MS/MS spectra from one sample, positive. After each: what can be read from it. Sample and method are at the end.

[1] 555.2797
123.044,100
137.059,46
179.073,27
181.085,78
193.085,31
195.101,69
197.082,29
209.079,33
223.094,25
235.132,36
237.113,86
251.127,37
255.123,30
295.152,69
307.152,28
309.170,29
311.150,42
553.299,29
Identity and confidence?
Formula candidates: C26H44NaO11+ (88% of fragment height). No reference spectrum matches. Elutes at 11.9 min.

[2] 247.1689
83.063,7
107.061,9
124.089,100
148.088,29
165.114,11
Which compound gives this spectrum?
Best ion formula, uncertain: C12H19N6+. (p = 0.74). Elutes at 11.8 min.

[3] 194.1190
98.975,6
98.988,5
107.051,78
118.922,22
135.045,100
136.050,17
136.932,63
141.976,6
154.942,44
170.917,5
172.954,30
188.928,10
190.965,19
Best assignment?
Neutral losses: C3H9N to 135.045. Low-mass fragments fit 107.051 C7H7O+. Formula: undetermined. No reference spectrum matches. Elutes at 0.3 min.

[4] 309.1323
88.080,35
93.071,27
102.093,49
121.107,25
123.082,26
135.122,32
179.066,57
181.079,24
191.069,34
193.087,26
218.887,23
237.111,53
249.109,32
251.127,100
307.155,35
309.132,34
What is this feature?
Low-mass fragments fit 123.082 C8H11O+, 102.093 C5H12NO+, 93.071 C7H9+. Formula: undetermined. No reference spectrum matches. Elutes at 9.1 min.

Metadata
Mass spectrometer: maXis
Study design: Fecal extracts from rhinoceros were analysed by LC-MS/MS before and after fecal microbiota transplant (FMT).
This injection: run type: blank; method: maXis C18 UHPLC positive
Study: SD Zoo - Rhino FMT - Maxis
